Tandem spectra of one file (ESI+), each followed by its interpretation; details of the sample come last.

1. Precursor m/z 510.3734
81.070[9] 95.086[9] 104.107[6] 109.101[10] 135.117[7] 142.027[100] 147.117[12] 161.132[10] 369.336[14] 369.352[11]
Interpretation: Low-mass fragments fit 161.132 C12H17+, 147.117 C11H15+, 135.117 C10H15+, 109.101 C8H13+, 104.107 C5H14NO+, 95.086 C7H11+, 81.070 C6H9+. Observed at 6.3 min.

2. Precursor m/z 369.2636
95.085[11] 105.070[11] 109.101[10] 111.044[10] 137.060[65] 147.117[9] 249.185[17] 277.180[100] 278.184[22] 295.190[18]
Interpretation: Tentative composition C21H37O5+. Another ion of the same compound would help confirm this. Observed at 6.3 min.
Fragment ions: 95.085 = C7H11+; 105.070 = C8H9+; 109.101 = C8H13+; 111.044 = C6H7O2+; 137.060 = C8H9O2+; 147.117 = C11H15+; 249.185 = C16H25O2+; 295.190 = C17H27O4+ loss of C4H10O

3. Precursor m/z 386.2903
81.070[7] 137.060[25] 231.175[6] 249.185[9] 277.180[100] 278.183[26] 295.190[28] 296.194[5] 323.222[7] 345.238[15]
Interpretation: Likely formula C21H36O5 ([M+NH4]+, ion C21H40NO5+). Some main peaks are unassigned, so the spectrum may be mixed. Observed at 6.3 min.

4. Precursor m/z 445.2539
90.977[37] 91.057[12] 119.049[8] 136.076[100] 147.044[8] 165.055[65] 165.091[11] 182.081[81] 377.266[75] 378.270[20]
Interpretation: Low-mass fragments fit 165.091 C10H13O2+, 136.076 C8H10NO+. Observed at 6.4 min.

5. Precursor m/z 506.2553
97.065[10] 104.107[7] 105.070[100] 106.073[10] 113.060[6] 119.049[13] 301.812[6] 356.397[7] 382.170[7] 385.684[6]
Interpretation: Low-mass fragments fit 113.060 C6H9O2+, 105.070 C8H9+, 104.107 C5H14NO+, 97.065 C6H9O+. Observed at 6.4 min.

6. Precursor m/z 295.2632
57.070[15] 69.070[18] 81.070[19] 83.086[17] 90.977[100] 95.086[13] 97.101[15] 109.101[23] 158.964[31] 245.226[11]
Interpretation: Composition C19H35O2+; not identified further. This scan alone may not settle the call. Observed at 6.4 min.
Fragment ions: 57.070 = C4H9+; 69.070 = C5H9+; 81.070 = C6H9+; 83.086 = C6H11+; 95.086 = C7H11+; 97.101 = C7H13+; 109.101 = C8H13+; 245.226 = C18H29+ loss of CH6O2

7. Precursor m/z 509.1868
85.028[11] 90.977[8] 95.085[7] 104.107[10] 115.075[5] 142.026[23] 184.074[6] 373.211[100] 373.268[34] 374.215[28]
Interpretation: Low-mass fragments fit 115.075 C6H11O2+, 104.107 C5H14NO+, 95.085 C7H11+, 85.028 C4H5O2+. Observed at 6.5 min.

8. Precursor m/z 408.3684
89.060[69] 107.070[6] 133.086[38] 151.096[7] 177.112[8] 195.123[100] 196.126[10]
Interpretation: [M+NH4]+ of C22H46O5; a weak lead is 2-[2-[2-(2-tetradecoxyethoxy)ethoxy]ethoxy]ethanol, CCCCCCCCCCCCCCOCCOCCOCCOCCO or something close to it. Likely class: Organooxygen compounds. Observed at 6.6 min.
Fragment ions: 107.070 = C4H11O3+; 151.096 = C6H15O4+; 195.123 = C8H19O5+
Ranked candidates for C22H46O5 [M+NH4]+: 2-[2-[2-(2-tetradecoxyethoxy)ethoxy]ethoxy]ethanol, CCCCCCCCCCCCCCOCCOCCOCCOCCO (0.63); none of these (0.37)

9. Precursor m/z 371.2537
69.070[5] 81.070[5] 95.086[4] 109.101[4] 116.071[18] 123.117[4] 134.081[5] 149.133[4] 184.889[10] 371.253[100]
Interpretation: Low-mass fragments fit 134.081 C5H12NO3+, 123.117 C9H15+, 116.071 C5H10NO2+, 109.101 C8H13+, 95.086 C7H11+, 81.070 C6H9+, 69.070 C5H9+. Observed at 6.7 min.

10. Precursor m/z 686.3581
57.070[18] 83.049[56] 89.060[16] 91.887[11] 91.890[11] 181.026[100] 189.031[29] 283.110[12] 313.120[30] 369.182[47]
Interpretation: Tentative composition C34H58NO9P2+. Observed at 6.7 min.
Fragment ions: 57.070 = C4H9+; 83.049 = C5H7O+; 181.026 = C5H10O5P+; 189.031 = C7H10O4P+; 283.110 = C14H20O4P+; 313.120 = C15H22O5P+; 369.182 = C19H30O5P+
Ranked candidates for C34H54O9P2 [M+NH4]+: COP(=O)(OCC1(CO)COP(=O)(Oc2ccc(C(C)(C)C)cc2C(C)(C)C)OC1)Oc1ccc(C(C)(C)C)cc1C(C)(C)C (in silico) (0.11); none of these (0.89)

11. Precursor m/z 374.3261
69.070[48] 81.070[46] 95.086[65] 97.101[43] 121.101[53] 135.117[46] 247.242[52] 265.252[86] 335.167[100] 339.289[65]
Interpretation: Composition C21H44NO4+; not identified further. Likely class: Glycerolipids. Observed at 6.7 min.
Fragment ions: 69.070 = C5H9+; 81.070 = C6H9+; 95.086 = C7H11+; 97.101 = C7H13+; 121.101 = C9H13+; 135.117 = C10H15+; 247.242 = C18H31+; 265.252 = C18H33O+; 339.289 = C21H39O3+ loss of H2O + NH3

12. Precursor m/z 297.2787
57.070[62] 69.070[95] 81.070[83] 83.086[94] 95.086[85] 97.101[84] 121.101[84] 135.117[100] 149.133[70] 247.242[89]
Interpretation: Tentatively the lipid FA 18:1 methyl ester (C19H36O2, [M+H]+). Observed at 6.7 min.
Fragment ions: 57.070 = C4H9+; 69.070 = C5H9+; 81.070 = C6H9+; 83.086 = C6H11+; 95.086 = C7H11+; 97.101 = C7H13+; 121.101 = C9H13+; 135.117 = C10H15+; 149.133 = C11H17+; 247.242 = C18H31+ loss of CH6O2

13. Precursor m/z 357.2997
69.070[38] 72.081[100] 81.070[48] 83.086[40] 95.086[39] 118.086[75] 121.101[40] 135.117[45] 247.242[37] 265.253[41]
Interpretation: Composition C21H41O4+; not identified further. Likely class: Glycerolipids. Observed at 6.7 min.
Fragment ions: 69.070 = C5H9+; 81.070 = C6H9+; 83.086 = C6H11+; 95.086 = C7H11+; 121.101 = C9H13+; 135.117 = C10H15+; 247.242 = C18H31+; 265.253 = C18H33O+ loss of C3H8O3

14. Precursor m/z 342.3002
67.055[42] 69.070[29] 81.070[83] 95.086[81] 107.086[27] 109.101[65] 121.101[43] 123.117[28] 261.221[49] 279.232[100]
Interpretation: Tentatively the lipid FA 18:2;O ethyl ester (C20H36O3, [M+NH4]+). Observed at 6.7 min.
Fragment ions: 67.055 = C5H7+; 69.070 = C5H9+; 81.070 = C6H9+; 95.086 = C7H11+; 107.086 = C8H11+; 109.101 = C8H13+; 121.101 = C9H13+; 123.117 = C9H15+; 261.221 = C18H29O+ loss of C2H11NO2; 279.232 = C18H31O2+ loss of C2H9NO

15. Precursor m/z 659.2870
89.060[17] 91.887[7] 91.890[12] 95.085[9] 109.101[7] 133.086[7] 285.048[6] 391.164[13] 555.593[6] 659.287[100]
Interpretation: Tentative composition C33H50NaO8P2+. Another ion of the same compound would help confirm this. Observed at 6.7 min.

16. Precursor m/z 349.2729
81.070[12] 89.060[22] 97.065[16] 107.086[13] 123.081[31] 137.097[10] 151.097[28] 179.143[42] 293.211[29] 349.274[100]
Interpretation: Likely formula C22H36O3 ([M+H]+, ion C22H37O3+). Observed at 6.8 min.
Fragment ions: 81.070 = C6H9+; 97.065 = C6H9O+; 107.086 = C8H11+; 123.081 = C8H11O+; 137.097 = C9H13O+; 179.143 = C12H19O+; 293.211 = C18H29O3+ loss of C4H8; 349.274 = precursor
Ranked candidates for C22H36O3 [M+H]+: 12,15-Epoxy-13,14-dimethyleicosa-10,12,14-trienoic acid, CCCCCc1oc(C=CCCCCCCCCC(=O)O)c(C)c1C (0.29); none of these (0.71)

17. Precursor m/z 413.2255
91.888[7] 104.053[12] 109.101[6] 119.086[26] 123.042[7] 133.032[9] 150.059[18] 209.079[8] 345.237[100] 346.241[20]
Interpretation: Low-mass fragments fit 119.086 C9H11+, 109.101 C8H13+. Observed at 6.9 min.

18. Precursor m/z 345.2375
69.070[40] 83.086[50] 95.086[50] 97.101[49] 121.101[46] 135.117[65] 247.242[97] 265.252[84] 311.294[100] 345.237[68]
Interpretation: Low-mass fragments fit 135.117 C10H15+, 121.101 C9H13+, 97.101 C7H13+, 95.086 C7H11+, 83.086 C6H11+, 69.070 C5H9+. Observed at 6.9 min.

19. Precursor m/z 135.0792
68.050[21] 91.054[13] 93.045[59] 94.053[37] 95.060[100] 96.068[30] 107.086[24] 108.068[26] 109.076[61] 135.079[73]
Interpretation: Precursor loses HCN to 108.068, CO to 107.086. Low-mass fragments fit 107.086 C8H11+, 95.060 C5H7N2+, 93.045 C5H5N2+, 91.054 C7H7+, 68.050 C4H6N+. Observed at 6.9 min.

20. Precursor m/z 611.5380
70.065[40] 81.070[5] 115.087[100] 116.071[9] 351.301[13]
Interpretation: [M+H]+ of C36H70N2O5; a weak lead is 5-amino-2-(9-tridecanoyloxyoctadecanoylamino)pentanoic acid, CCCCCCCCCCCCC(=O)OC(CCCCCCCCC)CCCCCCCC(=O)NC(CCCN)C(=O)O or something close to it. Likely class: Carboxylic acids and derivatives. Observed at 7.0 min.
Fragment ions: 70.065 = C4H8N+; 81.070 = C6H9+; 115.087 = C5H11N2O+; 116.071 = C5H10NO2+; 351.301 = C21H39N2O2+

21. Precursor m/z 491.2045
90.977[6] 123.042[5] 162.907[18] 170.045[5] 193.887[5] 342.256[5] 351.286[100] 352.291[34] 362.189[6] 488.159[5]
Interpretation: Low-mass fragments fit 170.045 C7H8NO4+. Observed at 7.0 min.

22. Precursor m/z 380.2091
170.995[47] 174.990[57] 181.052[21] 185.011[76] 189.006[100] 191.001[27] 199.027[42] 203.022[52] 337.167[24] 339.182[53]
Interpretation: Reads as metal adduct ion. Observed at 7.0 min.

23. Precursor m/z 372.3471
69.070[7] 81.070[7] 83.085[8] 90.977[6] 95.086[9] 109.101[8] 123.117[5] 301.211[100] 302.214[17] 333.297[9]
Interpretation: Tentative composition C22H46NO3+. Some main peaks are unassigned, so the spectrum may be mixed. Observed at 7.1 min.

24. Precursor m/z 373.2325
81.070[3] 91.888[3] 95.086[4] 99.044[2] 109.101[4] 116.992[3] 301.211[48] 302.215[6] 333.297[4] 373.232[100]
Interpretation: Low-mass fragments fit 109.101 C8H13+, 95.086 C7H11+, 81.070 C6H9+. Observed at 7.1 min.

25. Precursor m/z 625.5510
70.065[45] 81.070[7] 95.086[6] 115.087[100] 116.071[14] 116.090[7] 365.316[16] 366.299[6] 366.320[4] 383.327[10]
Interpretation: Likely formula C37H72N2O5 ([M+H]+, ion C37H73N2O5+). Observed at 7.1 min.
Fragment ions: 70.065 = C4H8N+; 81.070 = C6H9+; 95.086 = C7H11+; 115.087 = C5H11N2O+; 116.071 = C5H10NO2+; 365.316 = C22H41N2O2+; 366.299 = C22H40NO3+; 383.327 = C22H43N2O3+
Ranked candidates for C37H72N2O5 [M+H]+: Ornithine-containing lipid, CC(C)CCCCCCCCCCCC(=O)OC(CCCCCCCCCCCC(C)C)CC(=O)NC(CCCN)C(=O)O (0.15); CCCCCCCCCCCCCCC(CC(=O)NC(CCCN)C(=O)O)OC(=O)CCCCCCCCCCCC(C)C (in silico) (0.06); CCCCCCCCCCCCCCC(=O)OC(CCCCCCCCCCCCCC)CC(=O)NC(CCCN)C(=O)O (in silico) (0.03); none of these (0.76)

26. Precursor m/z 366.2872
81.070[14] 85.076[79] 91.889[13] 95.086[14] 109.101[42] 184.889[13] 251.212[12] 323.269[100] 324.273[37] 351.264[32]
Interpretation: Low-mass fragments fit 109.101 C8H13+, 95.086 C7H11+, 85.076 C4H9N2+, 81.070 C6H9+. Observed at 7.2 min.

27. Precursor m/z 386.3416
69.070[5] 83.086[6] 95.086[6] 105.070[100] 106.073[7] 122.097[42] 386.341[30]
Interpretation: Tentatively the lipid FA 18:1 amide of phenethylamine (C26H43NO, [M+H]+). Observed at 7.4 min.
Fragment ions: 69.070 = C5H9+; 83.086 = C6H11+; 95.086 = C7H11+; 105.070 = C8H9+; 122.097 = C8H12N+; 386.341 = precursor

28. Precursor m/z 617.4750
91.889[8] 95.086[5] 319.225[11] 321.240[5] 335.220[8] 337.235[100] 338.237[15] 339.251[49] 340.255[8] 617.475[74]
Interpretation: Tentative composition C36H66NaO6+. Observed at 7.4 min.
Fragment ions: 95.086 = C7H11+; 319.225 = C18H32NaO3+; 321.240 = C18H34NaO3+; 335.220 = C18H32NaO4+; 337.235 = C18H34NaO4+; 339.251 = C18H36NaO4+; 617.475 = precursor

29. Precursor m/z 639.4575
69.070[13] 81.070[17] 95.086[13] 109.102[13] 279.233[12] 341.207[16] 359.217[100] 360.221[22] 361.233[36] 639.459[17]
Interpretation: Low-mass fragments fit 109.102 C8H13+, 95.086 C7H11+, 81.070 C6H9+, 69.070 C5H9+. Tentative formulas, best first: C35H63N2O8+ (78% of fragment height). Observed at 7.4 min.

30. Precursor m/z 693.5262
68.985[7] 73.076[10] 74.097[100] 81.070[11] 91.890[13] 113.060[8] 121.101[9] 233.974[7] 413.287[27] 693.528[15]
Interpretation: Low-mass fragments fit 121.101 C9H13+, 113.060 C6H9O2+, 81.070 C6H9+, 74.097 C4H12N+, 73.076 C3H9N2+. Tentative formulas, best first: C36H73N2O10+ (57% of fragment height). Observed at 7.4 min.

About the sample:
Organism or sample type: Homo sapiens
Mass spectrometer: Q Exactive
Method: positive mode, Q Exactive
Clinical group: schizophrenia
Material: stool
Dataset: Schizophrenia and aging study
